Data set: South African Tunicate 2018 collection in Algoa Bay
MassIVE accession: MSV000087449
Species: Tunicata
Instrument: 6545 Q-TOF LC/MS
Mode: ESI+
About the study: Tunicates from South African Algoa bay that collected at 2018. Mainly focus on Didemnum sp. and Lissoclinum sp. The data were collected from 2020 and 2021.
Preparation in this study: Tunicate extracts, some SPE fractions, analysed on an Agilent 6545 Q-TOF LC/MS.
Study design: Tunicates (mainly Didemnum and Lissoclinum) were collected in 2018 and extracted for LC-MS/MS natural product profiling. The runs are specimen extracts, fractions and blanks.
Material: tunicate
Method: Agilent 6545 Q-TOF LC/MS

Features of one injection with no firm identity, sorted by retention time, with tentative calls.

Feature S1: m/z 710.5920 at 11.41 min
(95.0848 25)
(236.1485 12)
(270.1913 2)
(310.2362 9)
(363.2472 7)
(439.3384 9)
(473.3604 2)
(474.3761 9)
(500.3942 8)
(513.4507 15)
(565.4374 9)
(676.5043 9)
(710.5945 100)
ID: Tentative composition C42H80NO7+. Estimated probability 0.50.
Peak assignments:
  710.5945 = C42H80NO7+ (precursor)
  513.4507 = C31H61O5+ loss of C11H19NO2
  500.3942 = C28H54NO6+
  474.3761 = C26H52NO6+
  310.2362 = C18H32NO3+
  236.1485 = C10H22NO5+
  95.0848 = C7H11+

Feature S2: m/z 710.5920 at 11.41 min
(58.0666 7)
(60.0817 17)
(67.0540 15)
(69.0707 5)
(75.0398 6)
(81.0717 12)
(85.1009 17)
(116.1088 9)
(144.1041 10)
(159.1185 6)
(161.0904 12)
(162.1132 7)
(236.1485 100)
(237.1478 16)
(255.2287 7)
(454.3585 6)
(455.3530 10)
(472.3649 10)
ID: Tentative composition C42H80NO7+. Estimated probability 0.77.
Peak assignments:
  472.3649 = C26H50NO6+
  237.1478 = C14H21O3+
  236.1485 = C10H22NO5+
  162.1132 = C7H16NO3+
  85.1009 = C6H13+
  69.0707 = C5H9+
  67.0540 = C5H7+

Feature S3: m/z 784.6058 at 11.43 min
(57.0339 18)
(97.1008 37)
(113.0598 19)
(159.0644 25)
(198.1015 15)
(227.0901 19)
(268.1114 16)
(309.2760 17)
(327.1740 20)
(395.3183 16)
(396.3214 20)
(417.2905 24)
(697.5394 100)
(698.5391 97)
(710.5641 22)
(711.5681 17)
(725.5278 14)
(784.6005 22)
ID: By mass alone: 113.0598 C6H9O2+, 97.1008 C7H13+, 57.0339 C3H5O+. Formula: undetermined. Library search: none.

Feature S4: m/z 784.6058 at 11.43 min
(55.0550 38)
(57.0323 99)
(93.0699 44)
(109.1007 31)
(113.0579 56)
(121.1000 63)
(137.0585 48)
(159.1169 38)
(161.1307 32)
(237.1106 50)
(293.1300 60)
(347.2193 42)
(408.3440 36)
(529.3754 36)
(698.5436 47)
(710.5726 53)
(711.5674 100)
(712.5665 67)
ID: By mass alone: 159.1169 C12H15+, 109.1007 C8H13+, 93.0699 C7H9+, 55.0550 C4H7+. Formula: undetermined. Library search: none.

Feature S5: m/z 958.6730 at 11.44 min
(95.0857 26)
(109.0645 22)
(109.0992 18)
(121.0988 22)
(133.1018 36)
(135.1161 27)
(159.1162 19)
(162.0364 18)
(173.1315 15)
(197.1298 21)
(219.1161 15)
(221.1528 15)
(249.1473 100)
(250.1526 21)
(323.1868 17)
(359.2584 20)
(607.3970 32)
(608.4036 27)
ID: A weak lead: PI O-43:5, C52H93O12P, [M+NH4]+. Estimated probability 0.57.
Peak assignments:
  607.3970 = C31H60O9P+
  359.2584 = C23H35O3+
  323.1868 = C18H27O5+
  249.1473 = C15H21O3+
  221.1528 = C14H21O2+
  219.1161 = C17H15+
  197.1298 = C8H22O3P+
  173.1315 = C13H17+
  159.1162 = C12H15+
  135.1161 = C10H15+
  133.1018 = C10H13+
  109.0645 = C7H9O+
  95.0857 = C7H11+

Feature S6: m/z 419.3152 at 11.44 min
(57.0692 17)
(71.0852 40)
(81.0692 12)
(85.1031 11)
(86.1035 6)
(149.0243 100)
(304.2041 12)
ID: By mass alone: 81.0692 C6H9+, 71.0852 C5H11+, 57.0692 C4H9+. Formula: undetermined. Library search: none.

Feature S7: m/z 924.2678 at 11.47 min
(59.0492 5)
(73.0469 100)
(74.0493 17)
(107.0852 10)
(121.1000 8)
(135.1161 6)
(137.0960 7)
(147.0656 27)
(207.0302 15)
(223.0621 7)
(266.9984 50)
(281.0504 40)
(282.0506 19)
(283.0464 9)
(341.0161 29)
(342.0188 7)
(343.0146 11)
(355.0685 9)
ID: Reads as siloxane background ion. Estimated probability 0.95.

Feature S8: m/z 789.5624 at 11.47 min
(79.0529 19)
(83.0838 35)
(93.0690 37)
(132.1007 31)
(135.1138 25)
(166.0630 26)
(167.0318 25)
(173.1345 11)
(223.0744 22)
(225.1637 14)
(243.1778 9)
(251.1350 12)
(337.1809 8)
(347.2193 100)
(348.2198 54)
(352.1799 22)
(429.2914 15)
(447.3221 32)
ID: By mass alone: 93.0690 C7H9+. Formula: undetermined. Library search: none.

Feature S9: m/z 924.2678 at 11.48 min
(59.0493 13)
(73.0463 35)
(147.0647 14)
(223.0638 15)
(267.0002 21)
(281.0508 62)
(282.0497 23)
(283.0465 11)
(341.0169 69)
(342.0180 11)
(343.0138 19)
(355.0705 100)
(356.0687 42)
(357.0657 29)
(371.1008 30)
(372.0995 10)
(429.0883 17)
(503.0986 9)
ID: By mass alone: 59.0493 C3H7O+. Formula: undetermined. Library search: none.

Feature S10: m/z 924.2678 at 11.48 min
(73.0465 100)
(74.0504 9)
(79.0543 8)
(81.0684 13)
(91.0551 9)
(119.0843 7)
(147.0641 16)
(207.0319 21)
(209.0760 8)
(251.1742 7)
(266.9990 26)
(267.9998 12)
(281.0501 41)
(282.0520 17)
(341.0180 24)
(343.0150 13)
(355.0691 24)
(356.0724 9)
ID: By mass alone: 91.0551 C7H7+, 79.0543 C6H7+. Formula: undetermined. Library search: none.

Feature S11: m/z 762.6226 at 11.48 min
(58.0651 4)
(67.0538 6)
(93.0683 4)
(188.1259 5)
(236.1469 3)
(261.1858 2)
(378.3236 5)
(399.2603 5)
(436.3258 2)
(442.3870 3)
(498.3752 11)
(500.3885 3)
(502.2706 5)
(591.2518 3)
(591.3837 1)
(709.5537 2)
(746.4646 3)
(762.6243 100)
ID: By mass alone: 67.0538 C5H7+, 58.0651 C3H8N+. Formula: undetermined. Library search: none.

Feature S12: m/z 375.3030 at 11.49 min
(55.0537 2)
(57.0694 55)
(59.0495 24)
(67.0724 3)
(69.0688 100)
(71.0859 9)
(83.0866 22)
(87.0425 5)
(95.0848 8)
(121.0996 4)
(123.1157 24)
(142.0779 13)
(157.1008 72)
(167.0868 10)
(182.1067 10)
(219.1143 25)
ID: By mass alone: 157.1008 C12H13+, 95.0848 C7H11+, 71.0859 C5H11+, 59.0495 C3H7O+, 57.0694 C4H9+. Formula: undetermined. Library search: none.

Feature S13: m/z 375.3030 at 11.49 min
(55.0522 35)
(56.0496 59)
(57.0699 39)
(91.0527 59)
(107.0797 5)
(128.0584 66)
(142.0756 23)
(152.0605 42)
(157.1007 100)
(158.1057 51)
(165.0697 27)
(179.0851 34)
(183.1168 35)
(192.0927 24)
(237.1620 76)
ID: Candidate ion formulas, none certain: C20H43N2O2S+, score 0.53. If right, neutral C20H42N2O2S, [M+H]+. Under C20H43N2O2S+: fragment formulas: 237.1620 C10H25N2O2S+, 157.1007 C12H13+, 57.0699 C4H9+, 56.0496 C3H6N+. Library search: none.

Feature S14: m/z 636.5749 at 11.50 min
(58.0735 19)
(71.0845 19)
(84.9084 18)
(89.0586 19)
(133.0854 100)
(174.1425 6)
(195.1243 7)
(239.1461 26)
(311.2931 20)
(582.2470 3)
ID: Tentative composition C36H78NO7+. Estimated probability 0.52.
Candidates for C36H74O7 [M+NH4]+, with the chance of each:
  CCCCCCCCCCCCOCCOCCOCCOCCOCCOCCOCCCCCCCCCCCC: 0.43
  something else: 0.57
Peak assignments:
  311.2931 = C20H39O2+
  71.0845 = C5H11+

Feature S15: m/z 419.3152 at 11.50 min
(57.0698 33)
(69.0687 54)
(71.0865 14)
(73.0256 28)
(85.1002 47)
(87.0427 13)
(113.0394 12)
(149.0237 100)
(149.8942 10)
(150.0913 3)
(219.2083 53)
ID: Tentatively Maxacalcitol, C=C1C(=CC=C2CCCC3(C)C2CCC3C(C)OCCC(C)(C)O)CC(O)CC1O (C26H42O4, [M+H]+). Class: Benzene and substituted derivatives. Estimated probability 0.64.
Candidates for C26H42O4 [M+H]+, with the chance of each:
  Maxacalcitol, C=C1C(=CC=C2CCCC3(C)C2CCC3C(C)OCCC(C)(C)O)CC(O)CC1O: 0.64
  Octyl decyl phthalate, CCCCCCCCCCOC(=O)c1ccccc1C(=O)OCCCCCCCC: 0.04
  something else: 0.32
Peak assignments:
  149.0237 = C8H5O3+
  113.0394 = C9H5+
  85.1002 = C6H13+
  57.0698 = C4H9+

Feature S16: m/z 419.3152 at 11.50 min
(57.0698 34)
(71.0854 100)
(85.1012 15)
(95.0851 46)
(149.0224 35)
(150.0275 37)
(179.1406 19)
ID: By mass alone: 95.0851 C7H11+, 85.1012 C6H13+, 71.0854 C5H11+, 57.0698 C4H9+. Formula: undetermined. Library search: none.

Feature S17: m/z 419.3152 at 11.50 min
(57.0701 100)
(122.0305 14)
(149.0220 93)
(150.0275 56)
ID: C26H43O4+; most likely C26H42O4 as [M+H]+. No structure assigned.

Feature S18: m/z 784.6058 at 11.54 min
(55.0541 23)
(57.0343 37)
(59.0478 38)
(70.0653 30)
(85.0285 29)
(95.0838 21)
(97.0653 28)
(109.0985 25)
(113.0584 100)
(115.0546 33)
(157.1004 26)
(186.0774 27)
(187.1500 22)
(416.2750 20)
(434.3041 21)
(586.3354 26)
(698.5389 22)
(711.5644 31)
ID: By mass alone: 157.1004 C12H13+, 115.0546 C9H7+, 97.0653 C6H9O+, 85.0285 C4H5O2+, 70.0653 C4H8N+, 57.0343 C3H5O+, 55.0541 C4H7+. Formula: undetermined. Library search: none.

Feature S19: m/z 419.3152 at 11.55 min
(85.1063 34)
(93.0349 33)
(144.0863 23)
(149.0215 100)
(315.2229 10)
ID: The ion is C26H43O4+. A better scan would help confirm this. Some main peaks are unassigned, so the spectrum may be mixed.

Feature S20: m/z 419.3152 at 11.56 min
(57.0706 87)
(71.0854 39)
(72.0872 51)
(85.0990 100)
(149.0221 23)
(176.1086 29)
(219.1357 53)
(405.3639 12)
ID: The ion is C26H43O4+. A better scan would help confirm this. Some main peaks are unassigned, so the spectrum may be mixed.

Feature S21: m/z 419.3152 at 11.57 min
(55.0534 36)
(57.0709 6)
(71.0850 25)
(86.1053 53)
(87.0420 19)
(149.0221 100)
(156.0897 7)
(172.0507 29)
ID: The ion is C26H43O4+.

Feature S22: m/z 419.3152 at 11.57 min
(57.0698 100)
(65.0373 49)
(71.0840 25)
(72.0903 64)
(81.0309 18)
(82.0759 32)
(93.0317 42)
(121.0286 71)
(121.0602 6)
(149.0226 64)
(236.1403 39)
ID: [M+H]+ of C26H42O4; a weak lead is Diisononyl phthalate, CC(C)CCCCCCOC(=O)c1ccccc1C(=O)OCCCCCCC(C)C or something close to it. A better scan would help confirm this. Estimated probability 0.59.
Candidates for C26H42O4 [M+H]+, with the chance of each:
  Diisononyl phthalate, CC(C)CCCCCCOC(=O)c1ccccc1C(=O)OCCCCCCC(C)C: 0.14
  Octyl decyl phthalate, CCCCCCCCCCOC(=O)c1ccccc1C(=O)OCCCCCCCC: 0.03
  something else: 0.83
Peak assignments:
  236.1403 = C14H20O3+•
  149.0226 = C8H5O3+
  121.0286 = C7H5O2+
  57.0698 = C4H9+

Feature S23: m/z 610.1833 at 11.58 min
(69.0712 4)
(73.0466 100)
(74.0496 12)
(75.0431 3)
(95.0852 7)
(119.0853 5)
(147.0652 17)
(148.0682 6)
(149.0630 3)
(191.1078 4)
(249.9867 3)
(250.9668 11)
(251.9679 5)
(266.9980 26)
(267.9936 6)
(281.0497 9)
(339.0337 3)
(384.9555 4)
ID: Reads as siloxane background ion. Estimated probability 0.95.

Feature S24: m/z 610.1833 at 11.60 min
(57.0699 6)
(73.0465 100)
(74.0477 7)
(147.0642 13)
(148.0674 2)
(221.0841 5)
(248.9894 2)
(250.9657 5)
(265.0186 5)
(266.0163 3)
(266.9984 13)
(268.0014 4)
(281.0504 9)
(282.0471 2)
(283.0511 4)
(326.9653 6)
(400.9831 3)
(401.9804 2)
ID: Reads as siloxane background ion. Estimated probability 0.95.

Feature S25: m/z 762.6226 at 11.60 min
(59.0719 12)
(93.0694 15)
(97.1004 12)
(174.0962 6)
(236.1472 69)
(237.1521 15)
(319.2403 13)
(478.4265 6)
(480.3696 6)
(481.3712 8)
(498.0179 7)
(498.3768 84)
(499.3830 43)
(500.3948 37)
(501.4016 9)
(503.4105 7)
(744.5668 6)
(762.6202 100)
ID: By mass alone: 97.1004 C7H13+, 93.0694 C7H9+. Formula: undetermined. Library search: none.
